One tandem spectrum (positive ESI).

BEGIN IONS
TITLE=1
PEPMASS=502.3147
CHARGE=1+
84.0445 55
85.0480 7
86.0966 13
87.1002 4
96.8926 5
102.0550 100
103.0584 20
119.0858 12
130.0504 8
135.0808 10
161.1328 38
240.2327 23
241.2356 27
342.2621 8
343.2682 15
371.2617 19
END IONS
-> Fragments with one fitting formula: 161.1328 C12H17+, 135.0808 C9H11O+, 130.0504 C5H8NO3+, 119.0858 C9H11+, 102.0550 C4H8NO2+, 86.0966 C5H12N+, 84.0445 C4H6NO+. Often a marker: 84.0445 (glutamate or glutamine fragment); isomers are possible. Retention 311 s.

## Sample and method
Organism or sample type: Bacillus subtilis
Acquired on: Q Exactive
Dataset: Bacillus-Fungus interaction IV
